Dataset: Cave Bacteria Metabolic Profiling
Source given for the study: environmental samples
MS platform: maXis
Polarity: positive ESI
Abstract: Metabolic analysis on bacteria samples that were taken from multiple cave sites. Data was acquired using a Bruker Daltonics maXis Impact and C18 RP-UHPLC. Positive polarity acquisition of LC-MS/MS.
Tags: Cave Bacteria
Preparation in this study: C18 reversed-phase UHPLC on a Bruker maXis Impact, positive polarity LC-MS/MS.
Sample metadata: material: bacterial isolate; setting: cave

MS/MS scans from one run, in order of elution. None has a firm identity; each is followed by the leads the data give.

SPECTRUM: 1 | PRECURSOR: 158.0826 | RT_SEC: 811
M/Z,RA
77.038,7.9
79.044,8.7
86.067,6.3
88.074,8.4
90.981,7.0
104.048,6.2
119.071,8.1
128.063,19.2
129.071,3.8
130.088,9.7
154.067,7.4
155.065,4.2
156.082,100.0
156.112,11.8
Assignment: Ion formula probably C7H12NO3+. A better scan would help confirm this. Some main peaks are unassigned, so the spectrum may be mixed.

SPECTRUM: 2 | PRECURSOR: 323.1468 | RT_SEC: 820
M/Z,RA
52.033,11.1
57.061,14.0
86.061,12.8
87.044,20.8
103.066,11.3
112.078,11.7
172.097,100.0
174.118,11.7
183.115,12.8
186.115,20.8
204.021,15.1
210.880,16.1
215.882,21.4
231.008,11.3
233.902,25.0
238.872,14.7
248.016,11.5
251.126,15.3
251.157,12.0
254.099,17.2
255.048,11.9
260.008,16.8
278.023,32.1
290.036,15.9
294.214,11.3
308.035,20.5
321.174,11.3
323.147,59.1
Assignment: Fragments with one fitting formula: 112.078 C6H10NO+, 87.044 C4H7O2+, 86.061 C4H8NO+.

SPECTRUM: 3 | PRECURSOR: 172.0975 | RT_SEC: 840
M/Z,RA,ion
44.981,4.9,
47.913,5.9,
62.003,8.2,C4N+
86.055,5.4,
87.044,100.0,C4H7O2+ (loss of C4H7NO)
87.090,2.1,
88.049,7.8,
89.044,5.4,
92.057,5.4,
100.076,13.7,C5H10NO+ (loss of C3H4O2)
112.075,43.3,C6H10NO+ (loss of C2H4O2)
113.075,3.2,
114.090,5.6,C6H12NO+ (loss of C2H2O2)
115.054,8.1,
119.067,8.2,
126.093,6.2,C7H12NO+ (loss of CH2O2)
130.066,6.0,
130.084,6.3,
132.066,5.8,C5H10NO3+ (loss of C3H4)
144.102,11.0,C7H14NO2+ (loss of CO)
146.094,5.9,
156.069,3.8,
158.084,4.3,
159.101,2.8,
170.099,4.7,
172.095,3.4,C8H14NO3+ (precursor)
Assignment: Ion formula probably C8H14NO3+. Estimated probability 0.67.

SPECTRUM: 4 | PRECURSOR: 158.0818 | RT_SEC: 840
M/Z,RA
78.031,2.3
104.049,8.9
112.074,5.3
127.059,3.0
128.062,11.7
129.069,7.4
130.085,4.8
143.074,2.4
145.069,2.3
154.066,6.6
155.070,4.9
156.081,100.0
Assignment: Ion formula probably C7H12NO3+. A better scan would help confirm this. Some main peaks are unassigned, so the spectrum may be mixed.

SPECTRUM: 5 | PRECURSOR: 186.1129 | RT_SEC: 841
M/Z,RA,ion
47.004,4.5,
80.051,5.3,C5H6N+
87.044,23.2,C4H7O2+ (loss of C5H9NO)
88.047,4.1,
98.960,4.9,
100.076,15.6,C5H10NO+ (loss of C4H6O2)
100.931,5.0,
100.963,6.5,
101.029,6.0,
101.059,100.0,C5H9O2+ (loss of C4H7NO)
102.062,12.8,
103.053,6.3,C8H7+ (loss of CH9NO3)
107.065,6.7,
124.101,5.2,
126.091,23.9,C7H12NO+ (loss of C2H4O2)
127.096,5.7,
128.067,4.9,
139.125,5.5,
145.099,4.1,
153.056,4.4,
154.071,4.5,
155.070,8.4,C8H11O3+ (loss of CH5N)
157.088,4.1,
170.072,4.1,
170.098,4.8,
171.092,4.3,
172.100,6.2,
184.078,18.2,
Assignment: Likely formula C9H15NO3 ([M+H]+, ion C9H16NO3+). Estimated probability 0.80.
